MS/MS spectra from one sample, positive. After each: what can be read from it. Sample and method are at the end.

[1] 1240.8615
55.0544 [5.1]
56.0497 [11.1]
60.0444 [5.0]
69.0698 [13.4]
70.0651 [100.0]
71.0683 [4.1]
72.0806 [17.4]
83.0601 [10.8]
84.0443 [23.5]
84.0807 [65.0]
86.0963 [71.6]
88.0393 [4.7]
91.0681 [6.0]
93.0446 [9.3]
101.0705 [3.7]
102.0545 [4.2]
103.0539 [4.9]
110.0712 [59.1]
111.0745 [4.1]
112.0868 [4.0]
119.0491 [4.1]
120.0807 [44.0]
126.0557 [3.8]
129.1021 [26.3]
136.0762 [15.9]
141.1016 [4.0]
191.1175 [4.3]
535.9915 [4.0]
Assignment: Small ions: 86.0963 C5H12N+, 84.0807 C5H10N+, 70.0651 C4H8N+. RT 4.7 min.

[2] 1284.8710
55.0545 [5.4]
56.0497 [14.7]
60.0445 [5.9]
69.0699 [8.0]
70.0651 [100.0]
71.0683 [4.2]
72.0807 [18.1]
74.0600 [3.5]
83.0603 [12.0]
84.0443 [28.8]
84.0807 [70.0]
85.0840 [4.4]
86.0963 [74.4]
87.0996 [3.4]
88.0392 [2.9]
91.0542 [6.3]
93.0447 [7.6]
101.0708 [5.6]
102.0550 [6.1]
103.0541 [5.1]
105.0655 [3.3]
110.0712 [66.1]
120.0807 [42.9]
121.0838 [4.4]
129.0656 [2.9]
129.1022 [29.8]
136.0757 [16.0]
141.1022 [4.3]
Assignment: Small ions: 86.0963 C5H12N+, 84.0807 C5H10N+, 70.0651 C4H8N+. RT 4.7 min.

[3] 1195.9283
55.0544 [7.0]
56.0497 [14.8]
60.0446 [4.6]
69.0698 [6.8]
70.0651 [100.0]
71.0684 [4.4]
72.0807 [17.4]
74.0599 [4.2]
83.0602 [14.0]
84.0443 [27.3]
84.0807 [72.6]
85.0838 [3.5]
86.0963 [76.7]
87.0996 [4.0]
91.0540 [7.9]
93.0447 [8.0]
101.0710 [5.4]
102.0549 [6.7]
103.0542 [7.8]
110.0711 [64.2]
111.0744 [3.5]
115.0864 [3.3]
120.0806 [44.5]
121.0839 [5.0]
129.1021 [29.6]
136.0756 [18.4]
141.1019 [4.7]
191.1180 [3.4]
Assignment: Small ions: 86.0963 C5H12N+, 84.0807 C5H10N+, 70.0651 C4H8N+. RT 4.7 min.

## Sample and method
Organism or sample type: Mus musculus
Mass spectrometer: Q Exactive
Sample: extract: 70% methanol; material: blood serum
Study: BAAT knockout mouse metabolome
Keywords: Mouse, bile acid, BAAT
Repository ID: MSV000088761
